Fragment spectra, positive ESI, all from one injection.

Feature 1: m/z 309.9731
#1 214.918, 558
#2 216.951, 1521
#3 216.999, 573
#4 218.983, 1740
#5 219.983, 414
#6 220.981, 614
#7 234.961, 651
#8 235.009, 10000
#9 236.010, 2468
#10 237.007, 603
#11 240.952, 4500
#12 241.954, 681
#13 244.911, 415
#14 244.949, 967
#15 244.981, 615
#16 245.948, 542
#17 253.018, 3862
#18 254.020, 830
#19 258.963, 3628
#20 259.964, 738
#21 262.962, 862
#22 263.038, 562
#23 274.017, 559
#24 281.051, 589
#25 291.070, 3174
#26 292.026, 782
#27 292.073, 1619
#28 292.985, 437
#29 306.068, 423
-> Reads as inorganic or metal-containing ion. This scan alone may not settle the call. Observed at 71 s.

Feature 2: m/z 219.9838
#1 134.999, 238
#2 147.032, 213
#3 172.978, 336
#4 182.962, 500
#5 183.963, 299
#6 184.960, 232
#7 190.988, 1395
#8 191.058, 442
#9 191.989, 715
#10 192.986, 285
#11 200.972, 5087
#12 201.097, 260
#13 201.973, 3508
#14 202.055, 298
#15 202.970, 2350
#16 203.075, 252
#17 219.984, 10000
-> Reads as inorganic or metal-containing ion. Observed at 72 s.

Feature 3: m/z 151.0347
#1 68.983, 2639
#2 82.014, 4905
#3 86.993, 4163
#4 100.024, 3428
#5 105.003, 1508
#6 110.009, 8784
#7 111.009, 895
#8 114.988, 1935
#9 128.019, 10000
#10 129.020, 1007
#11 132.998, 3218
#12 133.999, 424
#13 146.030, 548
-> Reads as magnesium adduct ion (MgC5H7N2O2+). This scan alone may not settle the call. Observed at 73 s.

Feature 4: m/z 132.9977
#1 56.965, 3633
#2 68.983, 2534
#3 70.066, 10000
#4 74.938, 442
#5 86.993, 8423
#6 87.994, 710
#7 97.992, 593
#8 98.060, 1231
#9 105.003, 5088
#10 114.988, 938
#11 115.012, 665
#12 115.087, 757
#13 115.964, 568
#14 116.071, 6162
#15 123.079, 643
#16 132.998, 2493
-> Reads as magnesium adduct ion (MgC2H5O5+). This scan alone may not settle the call. Observed at 74 s.

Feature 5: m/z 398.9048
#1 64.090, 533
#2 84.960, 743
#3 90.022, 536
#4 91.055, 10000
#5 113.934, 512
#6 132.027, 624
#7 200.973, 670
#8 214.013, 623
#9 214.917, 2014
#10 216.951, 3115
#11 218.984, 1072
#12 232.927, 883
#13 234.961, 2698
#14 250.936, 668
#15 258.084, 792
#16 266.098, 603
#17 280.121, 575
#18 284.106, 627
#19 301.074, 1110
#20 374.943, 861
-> Reads as inorganic or metal-containing ion. Observed at 70 s.

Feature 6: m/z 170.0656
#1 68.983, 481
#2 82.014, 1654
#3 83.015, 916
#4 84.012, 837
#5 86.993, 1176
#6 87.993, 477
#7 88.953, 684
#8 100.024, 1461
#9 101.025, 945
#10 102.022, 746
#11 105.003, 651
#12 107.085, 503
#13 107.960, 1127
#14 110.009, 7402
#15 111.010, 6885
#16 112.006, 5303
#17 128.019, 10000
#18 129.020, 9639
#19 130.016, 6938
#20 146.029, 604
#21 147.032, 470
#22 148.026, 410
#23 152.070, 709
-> Mass differences fit C3H6 to 128.019. Observed at 70 s.

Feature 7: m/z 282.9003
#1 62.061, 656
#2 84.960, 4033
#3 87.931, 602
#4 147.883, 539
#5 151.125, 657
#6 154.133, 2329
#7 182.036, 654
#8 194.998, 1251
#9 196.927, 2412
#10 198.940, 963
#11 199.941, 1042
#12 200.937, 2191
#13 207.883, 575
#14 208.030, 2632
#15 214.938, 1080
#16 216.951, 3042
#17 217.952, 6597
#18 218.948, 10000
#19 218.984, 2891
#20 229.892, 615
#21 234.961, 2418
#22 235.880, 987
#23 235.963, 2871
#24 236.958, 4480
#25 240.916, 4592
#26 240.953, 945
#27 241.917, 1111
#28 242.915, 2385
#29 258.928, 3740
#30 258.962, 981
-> Reads as inorganic or metal-containing ion. Observed at 72 s.

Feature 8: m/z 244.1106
#1 60.081, 1833 C3H10N+
#2 112.051, 1902 C4H6N3O+
#3 126.024, 411
#4 141.048, 10000 C6H9N2S+
#5 142.051, 529
#6 200.121, 3782 C9H18N3S+
#7 202.970, 1766
#8 220.981, 4465
#9 221.982, 523
-> [M+H]+ of C10H17N3O2S; best candidate, uncertain: S-methyl-ergothioneine, CSc1ncc(CC(C(=O)[O-])[N+](C)(C)C)[nH]1. Likely class: Carboxylic acids and derivatives. Observed at 73 s.
Possible structures for C10H17N3O2S [M+H]+ (probability): S-methyl-ergothioneine, CSc1ncc(CC(C(=O)[O-])[N+](C)(C)C)[nH]1: 69% | other: 31%

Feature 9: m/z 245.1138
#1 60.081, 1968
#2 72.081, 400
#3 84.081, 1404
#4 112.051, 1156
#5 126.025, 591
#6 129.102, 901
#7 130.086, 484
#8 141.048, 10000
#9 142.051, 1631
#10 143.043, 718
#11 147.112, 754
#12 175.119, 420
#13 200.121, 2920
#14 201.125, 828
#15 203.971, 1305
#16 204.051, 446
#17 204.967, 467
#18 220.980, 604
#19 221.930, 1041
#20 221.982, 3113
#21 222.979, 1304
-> [M+H]+ of C10H17N3O2S; best candidate, uncertain: S-methyl-ergothioneine, CSc1ncc(CC(C(=O)[O-])[N+](C)(C)C)[nH]1. Likely class: Carboxylic acids and derivatives. What was isolated is the M+1 isotope of that ion. Observed at 72 s.

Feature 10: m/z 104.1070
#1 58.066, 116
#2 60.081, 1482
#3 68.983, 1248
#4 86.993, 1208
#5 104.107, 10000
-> Likely Choline, C[N+](C)(C)CCO (C5H14NO, [M]+). Observed at 70 s.

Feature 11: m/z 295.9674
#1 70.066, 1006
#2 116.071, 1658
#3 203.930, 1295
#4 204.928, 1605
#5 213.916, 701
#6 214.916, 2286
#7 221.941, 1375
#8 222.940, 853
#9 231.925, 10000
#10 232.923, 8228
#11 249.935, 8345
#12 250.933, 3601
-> Reads as inorganic or metal-containing ion. Observed at 71 s.

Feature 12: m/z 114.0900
#1 58.066, 10000 C3H8N+
#2 71.030, 2079
#3 79.055, 508 C6H7+
#4 98.097, 5562
#5 114.091, 6138 C6H12NO+ (precursor)
-> Ion C6H12NO+, likely [M+H]+ of C6H11NO; structure open. Observed at 71 s.

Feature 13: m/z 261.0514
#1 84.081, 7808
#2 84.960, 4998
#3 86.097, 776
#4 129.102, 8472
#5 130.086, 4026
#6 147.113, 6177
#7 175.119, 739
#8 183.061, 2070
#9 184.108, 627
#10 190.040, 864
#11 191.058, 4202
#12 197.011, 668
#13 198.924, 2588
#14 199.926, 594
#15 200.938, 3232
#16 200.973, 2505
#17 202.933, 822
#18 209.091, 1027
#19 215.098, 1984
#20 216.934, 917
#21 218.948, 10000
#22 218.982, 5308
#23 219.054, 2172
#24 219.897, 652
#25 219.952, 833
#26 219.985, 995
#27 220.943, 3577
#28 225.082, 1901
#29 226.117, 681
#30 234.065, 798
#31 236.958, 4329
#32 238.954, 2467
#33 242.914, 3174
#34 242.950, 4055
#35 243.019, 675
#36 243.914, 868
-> Reads as inorganic or metal-containing ion. This scan alone may not settle the call. Observed at 70 s.

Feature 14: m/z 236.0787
#1 84.960, 2822
#2 122.924, 795
#3 149.011, 6528 C5H6KN2O+
#4 162.042, 7773 C6H9KN3+
#5 177.066, 1797
#6 189.957, 361
#7 190.952, 330
#8 191.059, 871
#9 192.089, 1589 C8H15KN3+
#10 199.941, 1511
#11 200.937, 1279
#12 217.951, 5391
#13 218.947, 4490
#14 218.983, 1196
#15 219.053, 888 C9H12KN2O2+
#16 236.079, 10000 C9H15KN3O2+ (precursor)
-> Tentative composition C9H15KN3O2+. This ion alone may not settle the call. Observed at 73 s.

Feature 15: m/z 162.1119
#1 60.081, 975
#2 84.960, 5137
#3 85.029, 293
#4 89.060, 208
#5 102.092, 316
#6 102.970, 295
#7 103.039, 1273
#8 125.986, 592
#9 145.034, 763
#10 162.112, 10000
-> The ion is C7H16NO3+. Observed at 71 s.

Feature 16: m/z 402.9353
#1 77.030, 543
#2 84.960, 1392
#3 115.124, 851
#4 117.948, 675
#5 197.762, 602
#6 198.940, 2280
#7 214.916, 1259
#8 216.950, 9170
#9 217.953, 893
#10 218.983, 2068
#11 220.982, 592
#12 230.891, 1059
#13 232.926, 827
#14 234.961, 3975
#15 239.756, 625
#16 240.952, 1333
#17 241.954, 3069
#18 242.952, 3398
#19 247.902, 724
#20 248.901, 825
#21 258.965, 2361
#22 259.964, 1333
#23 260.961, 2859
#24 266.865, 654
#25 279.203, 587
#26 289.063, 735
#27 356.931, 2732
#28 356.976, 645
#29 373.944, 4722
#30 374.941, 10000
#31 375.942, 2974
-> Reads as inorganic or metal-containing ion. Observed at 70 s.

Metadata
Organisms in the study include: Bacteria, Fungi
Acquired on: Q Exactive Plus
Sample: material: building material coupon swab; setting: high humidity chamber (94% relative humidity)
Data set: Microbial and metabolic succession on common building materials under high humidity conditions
